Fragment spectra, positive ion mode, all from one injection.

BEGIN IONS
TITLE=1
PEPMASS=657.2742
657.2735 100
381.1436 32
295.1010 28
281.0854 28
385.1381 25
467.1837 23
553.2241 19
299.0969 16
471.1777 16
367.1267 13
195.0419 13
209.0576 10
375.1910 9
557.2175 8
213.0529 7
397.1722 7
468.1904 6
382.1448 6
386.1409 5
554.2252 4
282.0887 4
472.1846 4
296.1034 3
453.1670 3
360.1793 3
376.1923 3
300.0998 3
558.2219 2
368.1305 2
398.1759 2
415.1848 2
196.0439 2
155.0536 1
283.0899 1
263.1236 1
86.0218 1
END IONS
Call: Unassigned. Retention time: 275 s.

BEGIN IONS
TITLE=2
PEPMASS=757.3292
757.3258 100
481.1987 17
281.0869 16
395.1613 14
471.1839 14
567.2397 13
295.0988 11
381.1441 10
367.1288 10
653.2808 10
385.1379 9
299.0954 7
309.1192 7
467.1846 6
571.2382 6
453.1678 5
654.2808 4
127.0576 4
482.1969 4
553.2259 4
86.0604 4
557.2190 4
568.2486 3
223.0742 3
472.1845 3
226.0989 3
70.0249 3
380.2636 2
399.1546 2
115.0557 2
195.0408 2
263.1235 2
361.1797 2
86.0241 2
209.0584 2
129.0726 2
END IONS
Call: Fragments with one fitting formula: 86.0604 C4H8NO+, 86.0241 C3H4NO2+. Retention time: 294 s.

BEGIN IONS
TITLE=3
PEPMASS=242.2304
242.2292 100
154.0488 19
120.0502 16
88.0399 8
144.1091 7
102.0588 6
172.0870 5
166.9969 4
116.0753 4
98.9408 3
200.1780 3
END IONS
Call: No annotation. Retention time: 333 s.

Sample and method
Species named by the depositors: Skin microbe isolates
Acquired on: impact HD
This injection: material: culture extract of skin isolate; extract: SPE HLB, 100% MeOH elution; medium: TSB; setting: human skin isolate
Dataset: Human Skin Microbiome Isolates
